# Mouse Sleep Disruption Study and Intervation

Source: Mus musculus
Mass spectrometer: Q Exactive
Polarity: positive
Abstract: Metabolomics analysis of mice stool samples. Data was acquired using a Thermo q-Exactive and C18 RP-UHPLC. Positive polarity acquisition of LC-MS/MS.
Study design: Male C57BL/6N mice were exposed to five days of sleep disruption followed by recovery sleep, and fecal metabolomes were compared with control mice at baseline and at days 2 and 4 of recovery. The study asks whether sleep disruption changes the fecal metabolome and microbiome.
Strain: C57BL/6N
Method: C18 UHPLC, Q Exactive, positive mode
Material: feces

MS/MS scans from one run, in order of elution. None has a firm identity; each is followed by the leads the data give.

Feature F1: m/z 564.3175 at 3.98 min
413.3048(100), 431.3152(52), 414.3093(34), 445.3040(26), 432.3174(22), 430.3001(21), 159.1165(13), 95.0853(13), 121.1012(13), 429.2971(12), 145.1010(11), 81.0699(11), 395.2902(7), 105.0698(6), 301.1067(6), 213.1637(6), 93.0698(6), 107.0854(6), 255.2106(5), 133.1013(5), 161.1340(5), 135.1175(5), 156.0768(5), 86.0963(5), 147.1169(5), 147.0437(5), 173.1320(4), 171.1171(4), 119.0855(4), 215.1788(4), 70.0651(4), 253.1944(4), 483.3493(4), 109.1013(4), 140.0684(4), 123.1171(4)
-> Composition C27H50NO9S+; not identified further.

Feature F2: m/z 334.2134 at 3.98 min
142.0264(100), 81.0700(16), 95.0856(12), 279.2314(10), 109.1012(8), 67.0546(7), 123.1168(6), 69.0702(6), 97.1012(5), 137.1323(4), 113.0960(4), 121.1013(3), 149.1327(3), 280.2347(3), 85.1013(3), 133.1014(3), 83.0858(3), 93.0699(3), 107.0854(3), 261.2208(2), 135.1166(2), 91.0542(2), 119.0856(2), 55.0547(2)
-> Tentative composition C18H28N3O3+. This spectrum alone may not be enough to confirm it. Some main peaks are unassigned, so the spectrum may be mixed.

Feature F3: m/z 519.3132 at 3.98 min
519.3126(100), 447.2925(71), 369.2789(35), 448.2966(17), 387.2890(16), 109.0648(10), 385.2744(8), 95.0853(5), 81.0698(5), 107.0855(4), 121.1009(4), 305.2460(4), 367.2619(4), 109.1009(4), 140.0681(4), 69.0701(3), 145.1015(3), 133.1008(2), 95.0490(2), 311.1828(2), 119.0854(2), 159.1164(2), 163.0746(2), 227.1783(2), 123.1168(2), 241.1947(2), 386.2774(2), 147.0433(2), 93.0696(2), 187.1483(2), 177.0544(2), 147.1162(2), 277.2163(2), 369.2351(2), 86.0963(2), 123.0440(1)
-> Likely formula C24H48O10 ([M+Na]+, ion C24H48NaO10+). Another ion of the same compound would help confirm this. Estimated probability 0.77.
Annotated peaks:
  m/z 69.0701 C5H9+
  m/z 81.0698 C6H9+
  m/z 95.0853 C7H11+
  m/z 107.0855 C8H11+
  m/z 109.0648 C7H9O+
  m/z 109.1009 C8H13+
  m/z 121.1009 C9H13+
  m/z 145.1015 C11H13+
  m/z 305.2460 C18H34NaO2+
  m/z 519.3126 C24H48NaO10+ (precursor)

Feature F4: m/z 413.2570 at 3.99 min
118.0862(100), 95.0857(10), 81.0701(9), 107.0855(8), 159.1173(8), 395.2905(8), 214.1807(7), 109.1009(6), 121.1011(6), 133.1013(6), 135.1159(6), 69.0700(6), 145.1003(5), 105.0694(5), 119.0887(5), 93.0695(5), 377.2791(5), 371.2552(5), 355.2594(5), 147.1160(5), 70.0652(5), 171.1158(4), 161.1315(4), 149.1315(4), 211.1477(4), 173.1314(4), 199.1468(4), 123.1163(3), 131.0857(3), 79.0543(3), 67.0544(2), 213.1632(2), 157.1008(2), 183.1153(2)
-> Small ions: 159.1173 C12H15+, 133.1013 C10H13+, 121.1011 C9H13+, 118.0862 C5H12NO2+, 109.1009 C8H13+, 107.0855 C8H11+, 105.0694 C8H9+, 95.0857 C7H11+, 93.0695 C7H9+, 81.0701 C6H9+, 69.0700 C5H9+. Formula: undetermined. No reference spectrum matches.

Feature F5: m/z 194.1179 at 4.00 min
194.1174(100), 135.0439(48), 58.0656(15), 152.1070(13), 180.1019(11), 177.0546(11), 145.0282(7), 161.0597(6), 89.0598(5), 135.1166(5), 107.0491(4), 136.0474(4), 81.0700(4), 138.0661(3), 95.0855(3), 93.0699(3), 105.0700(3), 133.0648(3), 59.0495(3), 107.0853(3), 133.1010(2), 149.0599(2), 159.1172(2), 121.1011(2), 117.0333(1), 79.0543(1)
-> Likely formula C11H15NO2 ([M+H]+, ion C11H16NO2+). Estimated probability 0.82.
Ranked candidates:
  (4-carboxyphenyl)methyl-trimethylazanium, C[N+](C)(C)Cc1ccc(C(=O)O)cc1 as [M]+ 6%
  3,4-Methylenedioxy-N-methylamphetamine (MDMA), CNC(C)Cc1ccc2c(c1)OCO2 as [M+H]+ 5%
  something else 89%
Annotated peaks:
  m/z 58.0656 C3H8N+ (loss of C8H8O2)
  m/z 59.0495 C3H7O+ (loss of C8H9NO)
  m/z 81.0700 C6H9+ (loss of C5H7NO2)
  m/z 93.0699 C7H9+ (loss of C4H7NO2)
  m/z 95.0855 C7H11+ (loss of C4H5NO2)
  m/z 105.0700 C8H9+ (loss of C3H7NO2)
  m/z 107.0491 C7H7O+ (loss of C4H9NO)
  m/z 107.0853 C8H11+ (loss of C3H5NO2)
  m/z 133.0648 C9H9O+ (loss of C2H7NO)
  m/z 133.1010 C10H13+ (loss of CH3NO2)
  m/z 135.0439 C8H7O2+ (loss of C3H9N)
  m/z 135.1166 C10H15+ (loss of CHNO2)
  m/z 149.0599 C9H9O2+ (loss of C2H7N)
  m/z 152.1070 C9H14NO+ (loss of C2H2O)
  m/z 180.1019 C10H14NO2+ (loss of CH2)
  m/z 194.1174 C11H16NO2+ (precursor)

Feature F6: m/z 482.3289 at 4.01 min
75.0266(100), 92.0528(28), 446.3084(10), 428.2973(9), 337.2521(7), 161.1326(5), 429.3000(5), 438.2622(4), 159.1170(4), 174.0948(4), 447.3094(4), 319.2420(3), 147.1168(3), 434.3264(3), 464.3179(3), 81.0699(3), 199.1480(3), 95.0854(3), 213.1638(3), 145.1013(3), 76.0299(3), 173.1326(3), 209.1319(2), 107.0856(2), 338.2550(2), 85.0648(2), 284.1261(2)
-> Tentatively CSCCNC(=O)CCC(C)C1CCC2C3C(O)C(O)C4CC(O)CCC4(C)C3CCC12C (C27H47NO4S, [M+H]+). Class: Steroids and steroid derivatives. Estimated probability 0.57.
Ranked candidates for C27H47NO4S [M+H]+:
  CSCCNC(=O)CCC(C)C1CCC2C3C(O)C(O)C4CC(O)CCC4(C)C3CCC12C 57%
  CSCCNC(=O)CCC(C)C1CCC2C3C(O)CC4CC(O)CCC4(C)C3CC(O)C12C 17%
  something else 26%
Annotated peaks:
  m/z 75.0266 C3H7S+
  m/z 92.0528 C3H10NS+
  m/z 159.1170 C12H15+
  m/z 161.1326 C12H17+
  m/z 337.2521 C24H33O+ (loss of C3H15NO3S)
  m/z 428.2973 C27H42NOS+ (loss of 3 H2O)
  m/z 446.3084 C27H44NO2S+ (loss of 2 H2O)

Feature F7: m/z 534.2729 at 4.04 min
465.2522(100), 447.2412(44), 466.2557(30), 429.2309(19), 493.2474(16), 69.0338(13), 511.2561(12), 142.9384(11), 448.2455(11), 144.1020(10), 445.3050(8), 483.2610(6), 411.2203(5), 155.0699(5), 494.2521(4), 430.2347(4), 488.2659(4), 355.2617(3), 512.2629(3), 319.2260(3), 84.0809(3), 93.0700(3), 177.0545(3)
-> Formula candidates: C25H44NO9S+ 0.25. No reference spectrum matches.

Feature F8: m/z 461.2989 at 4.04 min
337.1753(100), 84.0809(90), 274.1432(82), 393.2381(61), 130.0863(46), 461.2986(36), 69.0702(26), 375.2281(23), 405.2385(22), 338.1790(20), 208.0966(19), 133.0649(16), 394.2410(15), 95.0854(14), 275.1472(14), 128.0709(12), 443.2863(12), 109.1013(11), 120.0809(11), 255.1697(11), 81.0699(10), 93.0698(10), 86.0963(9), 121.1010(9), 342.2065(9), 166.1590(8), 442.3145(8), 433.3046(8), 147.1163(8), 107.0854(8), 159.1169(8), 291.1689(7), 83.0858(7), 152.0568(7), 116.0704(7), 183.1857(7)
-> Likely formula C26H40N2O5 ([M+H]+, ion C26H41N2O5+). Estimated probability 0.88.
Annotated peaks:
  m/z 69.0702 C5H9+
  m/z 81.0699 C6H9+
  m/z 83.0858 C6H11+
  m/z 84.0809 C5H10N+
  m/z 86.0963 C5H12N+
  m/z 93.0698 C7H9+
  m/z 95.0854 C7H11+
  m/z 107.0854 C8H11+
  m/z 109.1013 C8H13+
  m/z 116.0704 C5H10NO2+
  m/z 120.0809 C8H10N+
  m/z 121.1010 C9H13+
  m/z 128.0709 C6H10NO2+
  m/z 130.0863 C6H12NO2+
  m/z 133.0649 C9H9O+
  m/z 147.1163 C11H15+
  m/z 159.1169 C12H15+
  m/z 166.1590 C11H20N+
  m/z 183.1857 C11H23N2+
  m/z 208.0966 C11H14NO3+
  m/z 255.1697 C13H23N2O3+
  m/z 274.1432 C16H20NO3+ (loss of C10H21NO2)
  m/z 291.1689 C16H23N2O3+ (loss of C10H18O2)
  m/z 337.1753 C17H25N2O5+ (loss of C9H16)
  m/z 342.2065 C21H28NO3+ (loss of C5H13NO2)
  m/z 375.2281 C21H31N2O4+ (loss of C5H10O)
  m/z 393.2381 C21H33N2O5+ (loss of C5H8)
  m/z 405.2385 C22H33N2O5+ (loss of C4H8)
  m/z 433.3046 C25H41N2O4+ (loss of CO)
  m/z 461.2986 C26H41N2O5+ (precursor)

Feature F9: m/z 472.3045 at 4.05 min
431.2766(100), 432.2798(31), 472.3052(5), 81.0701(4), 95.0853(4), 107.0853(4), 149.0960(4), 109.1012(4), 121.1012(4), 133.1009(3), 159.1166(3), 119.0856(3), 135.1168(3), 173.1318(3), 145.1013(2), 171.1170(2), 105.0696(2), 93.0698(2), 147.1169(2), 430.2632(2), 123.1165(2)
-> Tentative composition C28H42NO5+. Another ion of the same compound would help confirm this. Estimated probability 0.72.
Annotated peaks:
  m/z 81.0701 C6H9+
  m/z 95.0853 C7H11+
  m/z 107.0853 C8H11+
  m/z 431.2766 C26H39O5+ (loss of C2H3N)
  m/z 472.3052 C28H42NO5+ (precursor)

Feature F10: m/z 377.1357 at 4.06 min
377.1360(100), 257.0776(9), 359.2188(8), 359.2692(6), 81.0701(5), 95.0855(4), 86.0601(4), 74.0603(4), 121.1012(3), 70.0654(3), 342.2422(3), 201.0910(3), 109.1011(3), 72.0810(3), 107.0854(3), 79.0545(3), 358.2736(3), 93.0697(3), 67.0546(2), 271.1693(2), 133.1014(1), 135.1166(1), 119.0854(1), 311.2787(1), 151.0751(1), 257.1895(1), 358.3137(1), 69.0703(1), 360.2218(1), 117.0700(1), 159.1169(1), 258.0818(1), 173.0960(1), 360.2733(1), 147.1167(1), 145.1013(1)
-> Small ions: 159.1169 C12H15+, 147.1167 C11H15+, 145.1013 C11H13+, 135.1166 C10H15+, 133.1014 C10H13+, 121.1012 C9H13+, 119.0854 C9H11+, 117.0700 C9H9+, 109.1011 C8H13+, 107.0854 C8H11+, 95.0855 C7H11+, 93.0697 C7H9+, 86.0601 C4H8NO+, 81.0701 C6H9+, 79.0545 C6H7+, 74.0603 C3H8NO+, 72.0810 C4H10N+, 70.0654 C4H8N+, 69.0703 C5H9+, 67.0546 C5H7+. Often a marker: 70.0654 (proline immonium); isomers are possible. Formula: undetermined. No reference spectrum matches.

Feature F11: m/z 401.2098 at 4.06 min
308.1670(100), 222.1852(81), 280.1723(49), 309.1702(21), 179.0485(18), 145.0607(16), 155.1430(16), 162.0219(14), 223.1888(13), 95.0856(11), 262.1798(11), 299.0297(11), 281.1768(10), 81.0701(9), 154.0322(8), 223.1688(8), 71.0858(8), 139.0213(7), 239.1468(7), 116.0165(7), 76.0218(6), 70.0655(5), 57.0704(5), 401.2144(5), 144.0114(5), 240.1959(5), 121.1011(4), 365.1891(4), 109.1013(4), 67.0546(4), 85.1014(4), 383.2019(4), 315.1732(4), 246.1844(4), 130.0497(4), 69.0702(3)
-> Likely formula C19H32N2O5S ([M+H]+, ion C19H33N2O5S+). Class: Carboxylic acids and derivatives. Estimated probability 0.80.
Annotated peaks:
  m/z 57.0704 C4H9+
  m/z 70.0655 C4H8N+
  m/z 71.0858 C5H11+
  m/z 76.0218 C2H6NS+
  m/z 81.0701 C6H9+
  m/z 95.0856 C7H11+
  m/z 116.0165 C4H6NOS+
  m/z 121.1011 C9H13+
  m/z 139.0213 C7H7OS+
  m/z 144.0114 C5H6NO2S+
  m/z 145.0607 C5H9N2O3+
  m/z 154.0322 C7H8NOS+
  m/z 155.1430 C10H19O+
  m/z 162.0219 C5H8NO3S+
  m/z 222.1852 C14H24NO+ (loss of C5H9NO4S)
  m/z 223.1688 C14H23O2+ (loss of C5H10N2O3S)
  m/z 239.1468 C14H23OS+ (loss of C5H10N2O4)
  m/z 240.1959 C14H26NO2+ (loss of C5H7NO3S)
  m/z 262.1798 C16H24NO2+ (loss of C3H9NO3S)
  m/z 280.1723 C16H26NOS+ (loss of C3H7NO4)
  m/z 308.1670 C17H26NO2S+ (loss of C2H7NO3)
  m/z 365.1891 C19H29N2O3S+ (loss of 2 H2O)
  m/z 401.2144 C19H33N2O5S+ (precursor)

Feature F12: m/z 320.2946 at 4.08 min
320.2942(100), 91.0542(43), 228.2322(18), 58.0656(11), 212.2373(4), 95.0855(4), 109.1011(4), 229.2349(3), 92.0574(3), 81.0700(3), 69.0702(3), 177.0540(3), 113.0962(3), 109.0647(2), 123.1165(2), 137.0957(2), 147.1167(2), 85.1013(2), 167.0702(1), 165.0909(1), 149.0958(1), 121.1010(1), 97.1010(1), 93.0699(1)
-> Likely formula C21H38NO ([M]+, ion C21H38NO+). Class: Benzene and substituted derivatives. Estimated probability 0.90.
Ranked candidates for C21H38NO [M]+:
  benzyl-(12-hydroxydodecyl)-dimethylazanium, C[N+](C)(CCCCCCCCCCCCO)Cc1ccccc1 48%
  benzyl-(2-hydroxydodecyl)-dimethylazanium, CCCCCCCCCCC(O)C[N+](C)(C)Cc1ccccc1 12%
  benzyl-(11-hydroxydodecyl)-dimethylazanium, CC(O)CCCCCCCCCC[N+](C)(C)Cc1ccccc1 10%
  something else 30%
Annotated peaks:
  m/z 58.0656 C3H8N+
  m/z 69.0702 C5H9+
  m/z 81.0700 C6H9+
  m/z 91.0542 C7H7+
  m/z 95.0855 C7H11+
  m/z 109.0647 C7H9O+
  m/z 109.1011 C8H13+
  m/z 113.0962 C7H13O+
  m/z 123.1165 C9H15+ (loss of C12H23NO)
  m/z 212.2373 C14H30N+ (loss of C7H8O)
  m/z 228.2322 C14H30NO+ (loss of C7H8)
  m/z 320.2942 C21H38NO+ (precursor)

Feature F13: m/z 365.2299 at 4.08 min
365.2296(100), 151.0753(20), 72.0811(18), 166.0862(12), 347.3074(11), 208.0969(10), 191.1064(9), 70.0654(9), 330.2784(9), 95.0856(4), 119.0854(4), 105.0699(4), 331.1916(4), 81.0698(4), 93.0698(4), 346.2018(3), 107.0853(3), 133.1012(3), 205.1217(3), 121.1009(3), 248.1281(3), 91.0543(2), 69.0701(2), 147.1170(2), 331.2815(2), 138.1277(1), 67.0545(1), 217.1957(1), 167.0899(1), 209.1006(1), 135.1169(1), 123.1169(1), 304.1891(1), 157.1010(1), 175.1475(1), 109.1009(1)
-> Small ions: 157.1010 C12H13+, 147.1170 C11H15+, 138.1277 C9H16N+, 135.1169 C10H15+, 133.1012 C10H13+, 123.1169 C9H15+, 121.1009 C9H13+, 119.0854 C9H11+, 109.1009 C8H13+, 107.0853 C8H11+, 105.0699 C8H9+, 95.0856 C7H11+, 93.0698 C7H9+, 91.0543 C7H7+, 81.0698 C6H9+, 72.0811 C4H10N+, 70.0654 C4H8N+, 69.0701 C5H9+, 67.0545 C5H7+. Often a marker: 70.0654 (proline immonium); isomers are possible. Formula: undetermined. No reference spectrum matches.

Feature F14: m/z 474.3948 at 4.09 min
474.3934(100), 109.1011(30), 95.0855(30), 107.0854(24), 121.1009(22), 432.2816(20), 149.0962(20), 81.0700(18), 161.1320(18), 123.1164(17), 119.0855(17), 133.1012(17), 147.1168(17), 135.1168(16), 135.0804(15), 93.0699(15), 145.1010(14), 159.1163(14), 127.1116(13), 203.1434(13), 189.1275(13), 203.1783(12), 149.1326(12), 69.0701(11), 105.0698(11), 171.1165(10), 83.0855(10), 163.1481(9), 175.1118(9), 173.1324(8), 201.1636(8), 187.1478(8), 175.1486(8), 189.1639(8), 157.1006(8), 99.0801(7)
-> Likely formula C30H48O3 ([M+NH4]+, ion C30H52NO3+). Estimated probability 0.85.
Annotated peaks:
  m/z 69.0701 C5H9+
  m/z 81.0700 C6H9+
  m/z 83.0855 C6H11+
  m/z 93.0699 C7H9+
  m/z 95.0855 C7H11+
  m/z 99.0801 C6H11O+
  m/z 105.0698 C8H9+
  m/z 107.0854 C8H11+
  m/z 109.1011 C8H13+
  m/z 119.0855 C9H11+
  m/z 121.1009 C9H13+
  m/z 123.1164 C9H15+
  m/z 127.1116 C8H15O+
  m/z 133.1012 C10H13+
  m/z 135.0804 C9H11O+
  m/z 135.1168 C10H15+
  m/z 145.1010 C11H13+
  m/z 147.1168 C11H15+
  m/z 149.0962 C10H13O+
  m/z 149.1326 C11H17+
  m/z 157.1006 C12H13+
  m/z 159.1163 C12H15+
  m/z 161.1320 C12H17+
  m/z 163.1481 C12H19+
  m/z 171.1165 C13H15+
  m/z 173.1324 C13H17+
  m/z 175.1118 C12H15O+
  m/z 175.1486 C13H19+
  m/z 187.1478 C14H19+
  m/z 189.1275 C13H17O+
  m/z 189.1639 C14H21+
  m/z 201.1636 C15H21+
  m/z 203.1434 C14H19O+
  m/z 203.1783 C15H23+
  m/z 474.3934 C30H52NO3+ (precursor)

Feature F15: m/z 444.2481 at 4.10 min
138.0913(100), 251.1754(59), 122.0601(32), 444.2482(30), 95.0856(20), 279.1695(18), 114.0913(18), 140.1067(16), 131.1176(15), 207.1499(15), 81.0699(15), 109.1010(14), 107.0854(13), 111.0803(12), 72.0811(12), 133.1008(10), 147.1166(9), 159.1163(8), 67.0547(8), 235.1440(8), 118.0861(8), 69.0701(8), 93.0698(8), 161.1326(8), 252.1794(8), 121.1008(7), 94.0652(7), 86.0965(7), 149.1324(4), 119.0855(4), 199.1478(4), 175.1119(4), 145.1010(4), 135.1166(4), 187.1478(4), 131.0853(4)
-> Small ions: 161.1326 C12H17+, 159.1163 C12H15+, 147.1166 C11H15+, 133.1008 C10H13+, 121.1008 C9H13+, 118.0861 C5H12NO2+, 109.1010 C8H13+, 107.0854 C8H11+, 95.0856 C7H11+, 94.0652 C6H8N+, 93.0698 C7H9+, 86.0965 C5H12N+, 81.0699 C6H9+, 72.0811 C4H10N+, 69.0701 C5H9+, 67.0547 C5H7+. Formula candidates: C24H34N3O5+ 0.25. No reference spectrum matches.
